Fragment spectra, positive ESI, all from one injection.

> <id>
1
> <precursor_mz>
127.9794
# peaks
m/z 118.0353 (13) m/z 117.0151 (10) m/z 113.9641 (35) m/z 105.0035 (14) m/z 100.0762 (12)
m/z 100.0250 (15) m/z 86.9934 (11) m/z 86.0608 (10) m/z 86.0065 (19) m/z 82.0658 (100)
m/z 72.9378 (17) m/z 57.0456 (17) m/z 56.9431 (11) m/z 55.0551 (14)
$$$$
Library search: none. No formula scored well. Eluted at 0.4 min.

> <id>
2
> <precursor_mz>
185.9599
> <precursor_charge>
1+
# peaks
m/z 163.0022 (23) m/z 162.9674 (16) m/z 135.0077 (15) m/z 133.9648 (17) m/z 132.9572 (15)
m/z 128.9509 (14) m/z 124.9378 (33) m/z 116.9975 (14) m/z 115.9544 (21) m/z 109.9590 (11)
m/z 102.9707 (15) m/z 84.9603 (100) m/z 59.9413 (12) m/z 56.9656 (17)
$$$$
Likely inorganic or metal-containing ion. Eluted at 0.3 min.

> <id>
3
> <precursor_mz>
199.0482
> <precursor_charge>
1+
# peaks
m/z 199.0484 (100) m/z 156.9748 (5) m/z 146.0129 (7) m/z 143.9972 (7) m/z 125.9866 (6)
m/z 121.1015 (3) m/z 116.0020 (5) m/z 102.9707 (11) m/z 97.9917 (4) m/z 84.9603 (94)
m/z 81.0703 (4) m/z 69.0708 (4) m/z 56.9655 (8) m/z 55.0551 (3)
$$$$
Reads as calcium adduct ion (CaC4H15O6+). Eluted at 0.3 min.

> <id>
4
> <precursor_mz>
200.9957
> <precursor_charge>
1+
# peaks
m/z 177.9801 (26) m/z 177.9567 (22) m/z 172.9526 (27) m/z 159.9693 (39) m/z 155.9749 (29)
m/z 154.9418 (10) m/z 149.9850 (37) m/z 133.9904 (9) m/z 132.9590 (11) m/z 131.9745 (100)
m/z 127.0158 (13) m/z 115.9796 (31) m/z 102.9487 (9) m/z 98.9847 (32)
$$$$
Likely inorganic or metal-containing ion. Eluted at 0.4 min.

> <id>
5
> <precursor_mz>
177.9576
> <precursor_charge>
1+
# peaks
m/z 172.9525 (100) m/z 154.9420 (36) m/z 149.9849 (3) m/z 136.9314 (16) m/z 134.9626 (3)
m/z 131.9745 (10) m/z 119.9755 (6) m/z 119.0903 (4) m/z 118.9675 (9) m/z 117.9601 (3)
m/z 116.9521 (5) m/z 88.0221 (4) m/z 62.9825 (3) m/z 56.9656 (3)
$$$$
Likely inorganic or metal-containing ion. Eluted at 0.3 min.

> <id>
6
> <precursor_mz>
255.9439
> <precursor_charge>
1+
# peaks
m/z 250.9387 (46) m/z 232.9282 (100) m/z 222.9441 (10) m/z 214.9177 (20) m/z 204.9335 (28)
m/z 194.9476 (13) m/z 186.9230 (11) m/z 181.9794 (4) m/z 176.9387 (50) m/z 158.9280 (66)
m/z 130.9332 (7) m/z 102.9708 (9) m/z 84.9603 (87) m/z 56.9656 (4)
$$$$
Likely inorganic or metal-containing ion. Eluted at 0.3 min.

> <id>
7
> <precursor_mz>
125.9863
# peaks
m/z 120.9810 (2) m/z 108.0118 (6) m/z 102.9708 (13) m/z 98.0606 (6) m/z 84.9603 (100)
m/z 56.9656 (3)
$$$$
Reads as calcium adduct ion (CaC3H4NO2+). Eluted at 0.4 min.

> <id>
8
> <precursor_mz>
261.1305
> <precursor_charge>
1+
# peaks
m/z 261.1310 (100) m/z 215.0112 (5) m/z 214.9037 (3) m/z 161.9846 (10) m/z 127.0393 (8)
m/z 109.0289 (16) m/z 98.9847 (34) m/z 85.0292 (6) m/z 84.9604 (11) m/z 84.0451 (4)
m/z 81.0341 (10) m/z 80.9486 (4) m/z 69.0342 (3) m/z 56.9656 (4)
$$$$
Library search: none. No formula scored well. Low-mass fragments fit 81.0341 C5H5O+, 69.0342 C4H5O+. Eluted at 0.3 min.

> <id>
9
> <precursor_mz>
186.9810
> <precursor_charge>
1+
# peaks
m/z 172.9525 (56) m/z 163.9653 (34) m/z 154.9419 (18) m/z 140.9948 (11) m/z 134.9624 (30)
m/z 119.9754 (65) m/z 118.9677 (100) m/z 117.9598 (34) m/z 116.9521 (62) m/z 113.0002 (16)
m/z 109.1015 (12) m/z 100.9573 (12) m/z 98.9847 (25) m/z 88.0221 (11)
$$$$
Likely inorganic or metal-containing ion. Eluted at 0.4 min.

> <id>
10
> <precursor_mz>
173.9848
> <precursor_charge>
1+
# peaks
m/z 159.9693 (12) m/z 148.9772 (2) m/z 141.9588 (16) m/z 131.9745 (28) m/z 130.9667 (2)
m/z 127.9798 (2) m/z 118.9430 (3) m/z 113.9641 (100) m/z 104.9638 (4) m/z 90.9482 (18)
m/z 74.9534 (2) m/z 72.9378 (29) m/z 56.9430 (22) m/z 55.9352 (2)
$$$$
Likely inorganic or metal-containing ion. Eluted at 0.4 min.

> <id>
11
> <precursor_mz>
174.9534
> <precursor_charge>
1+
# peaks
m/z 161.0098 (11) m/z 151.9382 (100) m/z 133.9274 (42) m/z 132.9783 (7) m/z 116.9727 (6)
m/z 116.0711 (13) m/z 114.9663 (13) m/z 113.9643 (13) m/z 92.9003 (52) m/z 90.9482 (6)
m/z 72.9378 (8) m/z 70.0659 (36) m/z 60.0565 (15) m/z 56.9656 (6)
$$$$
Likely inorganic or metal-containing ion. This scan alone may not settle the call. Eluted at 0.4 min.

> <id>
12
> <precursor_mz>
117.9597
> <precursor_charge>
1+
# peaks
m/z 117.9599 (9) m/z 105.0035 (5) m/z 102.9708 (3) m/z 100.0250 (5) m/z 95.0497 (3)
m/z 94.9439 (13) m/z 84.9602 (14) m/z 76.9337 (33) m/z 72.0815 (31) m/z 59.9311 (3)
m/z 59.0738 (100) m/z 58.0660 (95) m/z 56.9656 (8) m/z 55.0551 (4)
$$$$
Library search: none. No formula scored well. Eluted at 0.2 min.

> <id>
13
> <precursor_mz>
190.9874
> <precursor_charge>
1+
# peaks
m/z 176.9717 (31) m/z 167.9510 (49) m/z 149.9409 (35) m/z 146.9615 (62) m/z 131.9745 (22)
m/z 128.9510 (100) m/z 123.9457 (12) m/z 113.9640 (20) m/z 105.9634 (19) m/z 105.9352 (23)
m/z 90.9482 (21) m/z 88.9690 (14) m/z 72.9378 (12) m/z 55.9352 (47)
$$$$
Likely inorganic or metal-containing ion. Eluted at 0.4 min.

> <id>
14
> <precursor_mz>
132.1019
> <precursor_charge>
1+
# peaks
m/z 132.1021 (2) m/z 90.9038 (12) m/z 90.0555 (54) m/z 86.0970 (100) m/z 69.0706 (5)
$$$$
[M+H]+ of C6H13NO2; a weak lead is Leucine, CC(C)CC(N)C(=O)O or something close to it. Eluted at 0.3 min.
Peaks:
- 69.0706 C5H9+ loss of CH5NO2
- 86.0970 C5H12N+ loss of CH2O2
- 90.0555 C3H8NO2+ loss of C3H6
- 132.1021 C6H14NO2+ (precursor)
Candidates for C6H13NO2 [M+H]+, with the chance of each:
- Leucine, CC(C)CC(N)C(=O)O: 55%
- Isoleucine, CCC(C)C(N)C(=O)O: 6%
- not listed: 39%

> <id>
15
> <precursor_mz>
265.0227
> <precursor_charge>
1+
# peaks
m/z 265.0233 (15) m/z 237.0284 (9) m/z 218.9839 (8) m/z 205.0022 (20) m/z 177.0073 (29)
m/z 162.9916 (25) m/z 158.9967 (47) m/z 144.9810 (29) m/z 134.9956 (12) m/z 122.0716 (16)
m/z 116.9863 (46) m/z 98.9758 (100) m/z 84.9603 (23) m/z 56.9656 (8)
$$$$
Reads as calcium adduct ion (CaC7H13O8+). Eluted at 0.3 min.

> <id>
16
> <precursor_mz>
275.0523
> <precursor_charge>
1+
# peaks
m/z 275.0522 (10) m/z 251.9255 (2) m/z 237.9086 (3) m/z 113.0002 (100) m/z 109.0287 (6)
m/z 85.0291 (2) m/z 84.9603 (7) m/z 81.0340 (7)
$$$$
[M+H]+ of C7H15O9P; best candidate, uncertain: COP(=O)(O)OC1C(O)C(O)C(O)C(O)C1O. Eluted at 0.4 min.
Peaks:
- 81.0340 C5H5O+ loss of C2H11O8P
- 109.0287 C6H5O2+ loss of CH11O7P
- 113.0002 CH6O4P+ loss of C6H10O5
- 275.0522 C7H16O9P+ (precursor)
Candidates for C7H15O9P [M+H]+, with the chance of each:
- COP(=O)(O)OC1C(O)C(O)C(O)C(O)C1O: 65%
- not listed: 35%

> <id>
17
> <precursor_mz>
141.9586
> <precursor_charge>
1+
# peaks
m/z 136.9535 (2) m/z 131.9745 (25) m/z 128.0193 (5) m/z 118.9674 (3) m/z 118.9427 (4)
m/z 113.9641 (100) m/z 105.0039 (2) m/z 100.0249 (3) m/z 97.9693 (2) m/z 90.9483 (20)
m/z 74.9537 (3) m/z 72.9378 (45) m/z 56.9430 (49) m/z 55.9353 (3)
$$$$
Likely inorganic or metal-containing ion. Eluted at 0.3 min.

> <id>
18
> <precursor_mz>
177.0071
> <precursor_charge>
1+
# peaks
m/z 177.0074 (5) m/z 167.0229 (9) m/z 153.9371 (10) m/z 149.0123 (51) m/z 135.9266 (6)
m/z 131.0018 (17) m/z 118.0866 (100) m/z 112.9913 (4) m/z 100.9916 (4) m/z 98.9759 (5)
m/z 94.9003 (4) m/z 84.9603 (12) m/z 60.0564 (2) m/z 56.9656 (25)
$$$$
Reads as calcium adduct ion (CaC4H9O5+). Eluted at 0.3 min.

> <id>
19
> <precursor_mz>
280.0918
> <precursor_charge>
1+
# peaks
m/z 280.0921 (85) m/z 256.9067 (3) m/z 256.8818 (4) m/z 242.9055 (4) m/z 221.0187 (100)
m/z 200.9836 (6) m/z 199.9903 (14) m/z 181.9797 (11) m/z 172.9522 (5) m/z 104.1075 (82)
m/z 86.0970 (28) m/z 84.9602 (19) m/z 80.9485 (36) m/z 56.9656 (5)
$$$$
Likely Glycero-3-phosphocholine, C[N+](C)(C)CCOP(=O)([O-])OCC(O)CO (C8H20NO6P, [M+Na]+). Likely class: Glycerophospholipids. Another ion of the same compound would help confirm this. Eluted at 0.3 min.
Peaks:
- 86.0970 C5H12N+ loss of C3H8NaO6P
- 104.1075 C5H14NO+ choline
- 221.0187 C5H11NaO6P+ from *CCOP(=O)([O-])OCC(O)CO
- 280.0921 C8H20NNaO6P+ (precursor)

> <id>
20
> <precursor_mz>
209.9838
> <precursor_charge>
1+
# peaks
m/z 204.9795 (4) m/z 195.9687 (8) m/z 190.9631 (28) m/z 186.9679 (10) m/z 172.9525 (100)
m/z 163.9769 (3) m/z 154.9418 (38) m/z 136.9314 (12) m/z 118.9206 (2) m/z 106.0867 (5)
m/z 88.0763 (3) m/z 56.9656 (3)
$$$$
Likely inorganic or metal-containing ion. Eluted at 0.3 min.

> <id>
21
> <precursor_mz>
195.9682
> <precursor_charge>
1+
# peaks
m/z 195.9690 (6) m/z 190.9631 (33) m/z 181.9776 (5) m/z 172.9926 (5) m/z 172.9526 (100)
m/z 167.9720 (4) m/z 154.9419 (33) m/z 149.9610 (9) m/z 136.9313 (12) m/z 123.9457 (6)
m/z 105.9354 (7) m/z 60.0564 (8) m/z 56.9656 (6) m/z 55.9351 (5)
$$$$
Likely inorganic or metal-containing ion. Eluted at 0.4 min.

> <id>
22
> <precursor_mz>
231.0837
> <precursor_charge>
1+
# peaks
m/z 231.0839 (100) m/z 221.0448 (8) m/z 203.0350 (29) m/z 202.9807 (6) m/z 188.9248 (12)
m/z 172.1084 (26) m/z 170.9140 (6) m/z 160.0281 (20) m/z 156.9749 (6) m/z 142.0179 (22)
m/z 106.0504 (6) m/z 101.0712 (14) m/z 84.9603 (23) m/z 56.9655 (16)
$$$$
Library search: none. No formula scored well. Low-mass fragments fit 101.0712 C4H9N2O+. Eluted at 0.3 min.

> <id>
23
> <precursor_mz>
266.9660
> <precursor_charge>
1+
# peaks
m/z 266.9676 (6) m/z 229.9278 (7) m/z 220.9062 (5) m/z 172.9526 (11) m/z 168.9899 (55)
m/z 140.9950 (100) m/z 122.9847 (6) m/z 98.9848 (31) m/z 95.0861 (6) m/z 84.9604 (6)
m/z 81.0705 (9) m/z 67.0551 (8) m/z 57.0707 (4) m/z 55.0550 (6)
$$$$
[M+H]+ of C3H8O10P2; best candidate, uncertain: 2,3-Bisphosphoglyceric acid, O=C(O)C(COP(=O)(O)O)OP(=O)(O)O. Likely class: Organic phosphonic acids and derivatives. Eluted at 0.4 min.
Peaks:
- 98.9848 H4O4P+ loss of C3H5O6P
- 122.9847 C2H4O4P+ loss of CH5O6P
- 140.9950 C2H6O5P+ loss of CH3O5P
- 168.9899 C3H6O6P+ loss of H3PO4
- 266.9676 C3H9O10P2+ (precursor)
Candidates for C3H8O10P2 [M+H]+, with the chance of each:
- 2,3-Bisphosphoglyceric acid, O=C(O)C(COP(=O)(O)O)OP(=O)(O)O: 65%
- 1,3-Bisphosphoglyceric acid, O=C(OP(=O)(O)O)C(O)COP(=O)(O)O: 9%
- (1,2-dihydroxy-3-oxo-3-phosphonooxypropyl)phosphonic acid, O=C(OP(=O)(O)O)C(O)C(O)P(=O)(O)O: 3%
- not listed: 23%

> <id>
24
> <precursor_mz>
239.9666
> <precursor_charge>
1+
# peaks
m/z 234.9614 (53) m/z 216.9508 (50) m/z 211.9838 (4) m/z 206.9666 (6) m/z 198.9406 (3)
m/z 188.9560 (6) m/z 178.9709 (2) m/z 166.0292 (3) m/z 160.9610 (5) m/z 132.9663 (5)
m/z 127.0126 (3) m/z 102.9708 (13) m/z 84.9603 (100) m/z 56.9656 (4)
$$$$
Likely inorganic or metal-containing ion. Eluted at 0.3 min.

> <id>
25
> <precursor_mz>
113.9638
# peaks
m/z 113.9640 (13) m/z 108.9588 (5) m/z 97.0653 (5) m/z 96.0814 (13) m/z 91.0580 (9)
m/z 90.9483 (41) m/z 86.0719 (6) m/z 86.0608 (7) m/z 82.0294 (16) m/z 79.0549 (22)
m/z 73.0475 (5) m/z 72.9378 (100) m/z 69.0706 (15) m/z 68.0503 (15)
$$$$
Reads as iron adduct ion (FeC2H4NO+). Eluted at 0.4 min.

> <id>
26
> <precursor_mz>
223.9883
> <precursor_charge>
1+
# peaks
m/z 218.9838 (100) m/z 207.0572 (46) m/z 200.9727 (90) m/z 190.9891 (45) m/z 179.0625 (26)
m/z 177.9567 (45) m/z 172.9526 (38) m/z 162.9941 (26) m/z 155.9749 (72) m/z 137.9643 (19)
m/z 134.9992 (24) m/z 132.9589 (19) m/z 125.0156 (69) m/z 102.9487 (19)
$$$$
Likely inorganic or metal-containing ion. Eluted at 0.2 min.

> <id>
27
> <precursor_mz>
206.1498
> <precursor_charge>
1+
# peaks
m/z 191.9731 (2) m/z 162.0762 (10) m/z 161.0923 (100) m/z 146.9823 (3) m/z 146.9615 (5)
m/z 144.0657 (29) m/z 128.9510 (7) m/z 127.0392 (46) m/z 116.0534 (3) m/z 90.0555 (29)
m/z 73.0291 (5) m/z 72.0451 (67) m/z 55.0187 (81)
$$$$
Best ion formula, uncertain: C8H20N3O3+. Eluted at 0.4 min.
Peaks:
- 55.0187 C3H3O+ loss of C5H17N3O2
- 72.0451 C3H6NO+ loss of C5H14N2O2
- 73.0291 C3H5O2+ loss of C5H15N3O
- 90.0555 C3H8NO2+ loss of C5H12N2O
- 161.0923 C6H13N2O3+ loss of C2H7N

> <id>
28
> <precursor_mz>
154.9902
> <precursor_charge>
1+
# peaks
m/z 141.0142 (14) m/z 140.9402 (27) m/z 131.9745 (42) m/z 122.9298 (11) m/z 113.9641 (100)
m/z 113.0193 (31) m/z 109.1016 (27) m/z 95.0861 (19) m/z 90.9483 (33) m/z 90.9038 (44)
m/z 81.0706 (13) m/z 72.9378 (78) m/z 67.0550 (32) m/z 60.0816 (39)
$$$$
Reads as iron adduct ion (FeC4H7N2O+). This scan alone may not settle the call. Eluted at 0.4 min.

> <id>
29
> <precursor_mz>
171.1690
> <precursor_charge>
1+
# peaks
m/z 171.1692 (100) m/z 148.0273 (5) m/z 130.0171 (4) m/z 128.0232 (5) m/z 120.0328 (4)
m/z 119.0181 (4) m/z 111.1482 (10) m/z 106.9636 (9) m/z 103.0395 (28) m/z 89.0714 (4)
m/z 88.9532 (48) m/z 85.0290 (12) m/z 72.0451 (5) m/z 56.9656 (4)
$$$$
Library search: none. No formula scored well. Mass differences fit C2H4O2 to 111.1482. Eluted at 0.3 min.

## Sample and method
Organism: Mus musculus
Instrument: Q Exactive Plus
Extract: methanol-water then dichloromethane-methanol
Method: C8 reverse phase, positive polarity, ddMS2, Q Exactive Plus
Health: influenza
Latitude and longitude as deposited: 35.19 N, 97.44 W
Treatment: influenza A virus infection
Material: lung tissue
Title: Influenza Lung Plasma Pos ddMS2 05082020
